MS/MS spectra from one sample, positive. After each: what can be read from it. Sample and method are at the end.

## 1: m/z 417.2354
201.122 100 (C9H17N2O3+)
141.066 58 (C6H9N2O2+)
159.079 50 (C11H11O+)
143.119 41
215.142 38 (C15H19O+)
102.055 36
132.104 35
169.063 34 (C12H9O+)
286.142 31 (C17H20NO3+)
136.077 31
229.120 30 (C15H17O2+)
130.071 27
132.083 27
189.124 26
235.119 26 (C13H17NO3+•)
399.135 25
223.090 25
186.091 25
186.124 25
214.087 24
156.106 24
215.105 24 (C14H15O2+)
173.129 23
209.105 22 (C14H13N2+)
129.102 22 (C6H13N2O+)
222.131 22 (C9H20NO5+)
213.144 21
241.128 21 (C12H19NO4+•)
Call: Tentative composition C23H33N2O5+. Estimated probability 0.54. It comes off at 2.7 min.

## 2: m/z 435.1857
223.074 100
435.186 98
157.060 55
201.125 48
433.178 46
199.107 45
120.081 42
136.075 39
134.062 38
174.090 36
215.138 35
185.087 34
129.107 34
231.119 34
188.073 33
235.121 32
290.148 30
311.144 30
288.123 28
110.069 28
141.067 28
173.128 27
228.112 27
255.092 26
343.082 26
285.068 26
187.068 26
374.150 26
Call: Low-mass fragments fit 136.075 C8H10NO+. Formula: undetermined. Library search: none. It comes off at 2.7 min.

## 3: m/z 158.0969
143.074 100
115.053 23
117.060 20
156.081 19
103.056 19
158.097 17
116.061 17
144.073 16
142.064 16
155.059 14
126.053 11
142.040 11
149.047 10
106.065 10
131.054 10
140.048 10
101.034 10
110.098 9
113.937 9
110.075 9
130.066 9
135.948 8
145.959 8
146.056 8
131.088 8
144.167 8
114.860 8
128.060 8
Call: Low-mass fragments fit 142.064 C10H8N+, 115.053 C9H7+, 106.065 C7H8N+. Formula: undetermined. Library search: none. It comes off at 2.8 min.

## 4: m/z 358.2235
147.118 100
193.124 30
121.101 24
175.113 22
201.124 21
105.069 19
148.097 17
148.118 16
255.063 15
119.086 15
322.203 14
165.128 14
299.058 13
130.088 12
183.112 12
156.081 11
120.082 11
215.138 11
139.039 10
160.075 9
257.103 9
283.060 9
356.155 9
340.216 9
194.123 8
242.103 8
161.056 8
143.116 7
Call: Mass differences fit 2 H2O to 322.203. Low-mass fragments fit 139.039 C7H7O3+, 121.101 C9H13+, 105.069 C8H9+. Formula: undetermined. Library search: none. It comes off at 2.8 min.

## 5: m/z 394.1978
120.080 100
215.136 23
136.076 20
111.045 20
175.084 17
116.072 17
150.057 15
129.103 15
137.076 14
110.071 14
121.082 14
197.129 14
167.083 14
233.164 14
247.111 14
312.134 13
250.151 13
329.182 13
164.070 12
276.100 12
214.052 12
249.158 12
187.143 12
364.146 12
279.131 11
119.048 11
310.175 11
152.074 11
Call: Low-mass fragments fit 120.080 C8H10N+. Formula: undetermined. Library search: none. It comes off at 2.7 min.

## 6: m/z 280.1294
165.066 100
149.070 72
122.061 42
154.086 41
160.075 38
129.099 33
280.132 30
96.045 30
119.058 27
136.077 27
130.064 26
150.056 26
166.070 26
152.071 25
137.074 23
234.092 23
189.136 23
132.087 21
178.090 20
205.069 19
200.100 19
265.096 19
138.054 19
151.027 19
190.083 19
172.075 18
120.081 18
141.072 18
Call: Low-mass fragments fit 154.086 C8H12NO2+, 138.054 C7H8NO2+, 130.064 C9H8N+. Formula: undetermined. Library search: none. It comes off at 2.6 min.

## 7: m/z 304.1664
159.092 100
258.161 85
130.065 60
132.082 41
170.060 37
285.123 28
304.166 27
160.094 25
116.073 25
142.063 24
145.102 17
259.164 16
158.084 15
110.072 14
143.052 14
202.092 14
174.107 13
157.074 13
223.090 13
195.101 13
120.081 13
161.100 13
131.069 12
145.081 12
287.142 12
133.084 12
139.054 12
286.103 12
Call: Mass differences fit CH2O2 to 258.161. Low-mass fragments fit 142.063 C10H8N+, 130.065 C9H8N+. Formula: undetermined. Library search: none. It comes off at 2.8 min.

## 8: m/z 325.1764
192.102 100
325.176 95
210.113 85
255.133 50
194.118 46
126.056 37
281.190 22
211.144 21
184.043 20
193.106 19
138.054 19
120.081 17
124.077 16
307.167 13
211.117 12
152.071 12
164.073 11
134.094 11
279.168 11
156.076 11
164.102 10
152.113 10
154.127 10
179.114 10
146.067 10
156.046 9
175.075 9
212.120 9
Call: Mass differences fit H2O to 307.167. Low-mass fragments fit 120.081 C8H10N+. Formula: undetermined. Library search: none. It comes off at 2.4 min.

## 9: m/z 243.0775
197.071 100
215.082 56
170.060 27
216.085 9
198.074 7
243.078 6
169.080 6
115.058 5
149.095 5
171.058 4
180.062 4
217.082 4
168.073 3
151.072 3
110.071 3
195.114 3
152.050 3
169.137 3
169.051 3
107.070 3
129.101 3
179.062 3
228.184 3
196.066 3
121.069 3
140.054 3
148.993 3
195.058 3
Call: Likely calcium adduct ion: CaC10H16N2ONa+. Estimated probability 0.69. It comes off at 2.5 min.

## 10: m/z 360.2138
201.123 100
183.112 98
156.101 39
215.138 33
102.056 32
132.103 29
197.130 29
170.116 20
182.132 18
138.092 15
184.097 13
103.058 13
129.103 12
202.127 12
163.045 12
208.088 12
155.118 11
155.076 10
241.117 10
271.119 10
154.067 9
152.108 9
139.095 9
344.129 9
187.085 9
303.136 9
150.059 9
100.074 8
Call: Tentative composition C21H30NO4+. Much of the strong signal is not assigned to this ion. It comes off at 2.5 min.

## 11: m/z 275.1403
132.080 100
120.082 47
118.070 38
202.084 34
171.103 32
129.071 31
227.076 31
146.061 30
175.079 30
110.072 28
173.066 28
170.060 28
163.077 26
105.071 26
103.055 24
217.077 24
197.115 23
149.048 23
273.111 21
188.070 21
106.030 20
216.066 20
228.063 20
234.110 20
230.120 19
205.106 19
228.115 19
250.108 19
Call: Mass differences fit CH3NO to 230.120, C3H9N to 216.066. Low-mass fragments fit 132.080 C9H10N+. Formula: undetermined. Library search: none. It comes off at 2.9 min.

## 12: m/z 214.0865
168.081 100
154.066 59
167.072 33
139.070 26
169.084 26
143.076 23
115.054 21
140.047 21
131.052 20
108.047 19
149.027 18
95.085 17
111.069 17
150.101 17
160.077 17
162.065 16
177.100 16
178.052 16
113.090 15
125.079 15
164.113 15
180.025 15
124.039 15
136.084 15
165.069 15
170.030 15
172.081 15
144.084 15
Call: Mass differences fit CH2O2 to 168.081, C2H4O2 to 154.066. Low-mass fragments fit 115.054 C9H7+. Formula: undetermined. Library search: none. It comes off at 2.7 min.

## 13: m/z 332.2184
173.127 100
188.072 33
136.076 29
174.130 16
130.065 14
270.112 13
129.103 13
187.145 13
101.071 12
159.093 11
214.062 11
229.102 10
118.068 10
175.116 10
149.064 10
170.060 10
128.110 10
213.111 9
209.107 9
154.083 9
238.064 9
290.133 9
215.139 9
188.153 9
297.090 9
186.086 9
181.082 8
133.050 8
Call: Low-mass fragments fit 101.071 C4H9N2O+. Formula: undetermined. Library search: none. It comes off at 2.3 min.

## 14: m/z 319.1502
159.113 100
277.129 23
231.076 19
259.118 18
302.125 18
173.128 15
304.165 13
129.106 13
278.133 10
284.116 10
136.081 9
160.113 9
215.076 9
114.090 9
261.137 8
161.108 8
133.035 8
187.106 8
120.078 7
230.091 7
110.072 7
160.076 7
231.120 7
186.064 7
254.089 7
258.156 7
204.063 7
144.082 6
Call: Tentative composition C14H19N6O3+. A better scan would help confirm this. It comes off at 2.3 min.

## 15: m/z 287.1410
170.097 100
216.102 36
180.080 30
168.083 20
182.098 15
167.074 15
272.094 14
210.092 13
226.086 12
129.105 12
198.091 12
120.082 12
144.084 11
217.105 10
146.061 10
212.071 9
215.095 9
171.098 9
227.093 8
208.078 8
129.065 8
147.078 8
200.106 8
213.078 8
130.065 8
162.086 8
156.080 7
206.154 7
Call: Low-mass fragments fit 129.065 C5H9N2O2+. Formula: undetermined. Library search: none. It comes off at 2.9 min.

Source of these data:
Listed for the study as a whole: Homo sapiens, Rattus norvegicus
MS platform: maXis
Preparation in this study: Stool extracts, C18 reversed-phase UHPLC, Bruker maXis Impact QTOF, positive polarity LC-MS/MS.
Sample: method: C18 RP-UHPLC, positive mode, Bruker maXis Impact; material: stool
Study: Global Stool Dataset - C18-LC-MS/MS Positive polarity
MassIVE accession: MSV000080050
